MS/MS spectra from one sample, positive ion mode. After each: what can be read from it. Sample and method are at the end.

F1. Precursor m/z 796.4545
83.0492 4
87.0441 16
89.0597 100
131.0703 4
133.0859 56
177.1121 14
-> Low-mass fragments fit 89.0597 C4H9O2+, 87.0441 C4H7O2+. Possible markers: 89.0597 (polyethylene glycol unit). tR 198 s.

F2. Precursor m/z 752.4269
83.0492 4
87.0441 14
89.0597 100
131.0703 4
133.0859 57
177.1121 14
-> Low-mass fragments fit 89.0597 C4H9O2+, 87.0441 C4H7O2+. Possible markers: 89.0597 (polyethylene glycol unit). tR 194 s.

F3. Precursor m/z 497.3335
70.0654 6 C4H8N+
72.0810 5 C4H10N+
74.0603 5 C3H8NO+
86.0965 7 C5H12N+
89.0597 9
116.0706 15 C5H10NO2+
128.1069 8 C7H14NO+
133.0861 6
142.1227 100 C8H16NO+
215.1392 13 C10H19N2O3+
241.1914 4 C13H25N2O2+
255.2065 31 C14H27N2O2+
283.2012 31 C15H27N2O3+
382.2700 9 C20H36N3O4+
-> Best ion formula, uncertain: C25H45N4O6+. tR 197 s.

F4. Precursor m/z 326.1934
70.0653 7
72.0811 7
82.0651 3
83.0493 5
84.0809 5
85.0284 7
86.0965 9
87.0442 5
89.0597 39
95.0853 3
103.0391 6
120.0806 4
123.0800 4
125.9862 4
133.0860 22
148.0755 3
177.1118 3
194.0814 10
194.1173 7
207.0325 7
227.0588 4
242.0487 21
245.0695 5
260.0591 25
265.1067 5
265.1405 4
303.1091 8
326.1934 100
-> Low-mass fragments fit 120.0806 C8H10N+, 103.0391 C4H7O3+, 95.0853 C7H11+, 89.0597 C4H9O2+, 87.0442 C4H7O2+, 86.0965 C5H12N+, 85.0284 C4H5O2+, 84.0809 C5H10N+, 83.0493 C5H7O+, 82.0651 C5H8N+, 72.0811 C4H10N+, 70.0653 C4H8N+. Possible markers: 89.0597 (polyethylene glycol unit), 86.0965 (leucine or isoleucine immonium), 70.0653 (proline immonium). tR 217 s.

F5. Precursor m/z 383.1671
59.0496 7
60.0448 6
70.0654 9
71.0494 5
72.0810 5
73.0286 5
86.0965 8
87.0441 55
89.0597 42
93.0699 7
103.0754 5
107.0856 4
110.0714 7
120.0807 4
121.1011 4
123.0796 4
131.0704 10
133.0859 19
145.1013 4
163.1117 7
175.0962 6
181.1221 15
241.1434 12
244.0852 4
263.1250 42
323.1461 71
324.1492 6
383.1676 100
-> Precursor loses C2H4O2 to 323.1461. Low-mass fragments fit 163.1117 C11H15O+, 145.1013 C11H13+, 131.0704 C6H11O3+, 121.1011 C9H13+, 120.0807 C8H10N+, 107.0856 C8H11+, 103.0754 C5H11O2+, 93.0699 C7H9+, 89.0597 C4H9O2+, 87.0441 C4H7O2+, 86.0965 C5H12N+, 73.0286 C3H5O2+, 72.0810 C4H10N+, 71.0494 C4H7O+, 70.0654 C4H8N+, 60.0448 C2H6NO+, 59.0496 C3H7O+. Possible markers: 89.0597 (polyethylene glycol unit). tR 208 s.

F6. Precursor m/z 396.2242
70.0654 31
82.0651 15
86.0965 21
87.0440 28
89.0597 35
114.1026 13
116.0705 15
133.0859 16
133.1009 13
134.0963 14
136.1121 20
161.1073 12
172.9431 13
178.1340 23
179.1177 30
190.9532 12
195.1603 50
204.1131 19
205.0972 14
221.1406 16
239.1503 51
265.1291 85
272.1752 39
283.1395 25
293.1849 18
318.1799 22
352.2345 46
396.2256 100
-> Formula candidates: C18H30N5O5+ (100% of fragment height). Precursor loses CO2 to 352.2345. Low-mass fragments fit 161.1073 C10H13N2+, 136.1121 C9H14N+, 134.0963 C9H12N+, 116.0705 C5H10NO2+, 114.1026 C5H12N3+, 89.0597 C4H9O2+, 87.0440 C4H7O2+, 86.0965 C5H12N+, 82.0651 C5H8N+, 70.0654 C4H8N+. Possible markers: 89.0597 (polyethylene glycol unit), 86.0965 (leucine or isoleucine immonium), 70.0654 (proline immonium). tR 205 s.

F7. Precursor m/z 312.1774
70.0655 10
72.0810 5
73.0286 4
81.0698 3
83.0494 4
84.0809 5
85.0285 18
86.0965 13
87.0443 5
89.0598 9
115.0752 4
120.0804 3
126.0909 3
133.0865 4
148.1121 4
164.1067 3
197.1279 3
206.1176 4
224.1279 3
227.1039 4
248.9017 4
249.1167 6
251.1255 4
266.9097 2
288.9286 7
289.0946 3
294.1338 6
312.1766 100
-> Formula candidates: C14H25F3NO3+ (85% of fragment height). Low-mass fragments fit 148.1121 C10H14N+, 120.0804 C8H10N+, 115.0752 C6H11O2+, 89.0598 C4H9O2+, 87.0443 C4H7O2+, 86.0965 C5H12N+, 85.0285 C4H5O2+, 84.0809 C5H10N+, 83.0494 C5H7O+, 81.0698 C6H9+, 73.0286 C3H5O2+, 72.0810 C4H10N+, 70.0655 C4H8N+. Possible markers: 120.0804 (phenylalanine immonium), 89.0598 (polyethylene glycol unit), 86.0965 (leucine or isoleucine immonium). tR 198 s.

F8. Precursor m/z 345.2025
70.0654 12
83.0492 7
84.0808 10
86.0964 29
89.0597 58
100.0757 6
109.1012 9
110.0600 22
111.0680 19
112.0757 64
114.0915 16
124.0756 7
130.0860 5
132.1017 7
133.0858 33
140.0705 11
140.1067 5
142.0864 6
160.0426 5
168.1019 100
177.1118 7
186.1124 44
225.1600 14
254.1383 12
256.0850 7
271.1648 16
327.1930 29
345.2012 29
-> Formula candidates: C16H29N2O6+ (91% of fragment height). Top candidate: [M+H]+ of C16H28N2O6. Assuming C16H29N2O6+: main product ions: 271.1648 C13H23N2O4+, 254.1383 C13H20NO4+, 225.1600 C12H21N2O2+, 186.1124 C9H16NO3+, 177.1118 C8H17O4+, 168.1019 C9H14NO2+, 142.0864 C7H12NO2+, 140.1067 C8H14NO+, 140.0705 C7H10NO2+, 132.1017 C6H14NO2+, 130.0860 C6H12NO2+, 124.0756 C7H10NO+, 114.0915 C6H12NO+, 112.0757 C6H10NO+, 110.0600 C6H8NO+, 109.1012 C8H13+, 100.0757 C5H10NO+, 89.0597 C4H9O2+, 86.0964 C5H12N+, 84.0808 C5H10N+, 83.0492 C5H7O+, 70.0654 C4H8N+. Precursor loses H2O to 327.1930, C3H9NO2 to 254.1383. tR 225 s.

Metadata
Species: Homo sapiens
MS platform: Q Exactive
Study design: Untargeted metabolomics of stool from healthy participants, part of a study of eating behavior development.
Method: C18 RP-UHPLC, Q Exactive, positive mode
Clinical group: healthy
Extract: ethanol-water (9:1)
Material: stool
Dataset: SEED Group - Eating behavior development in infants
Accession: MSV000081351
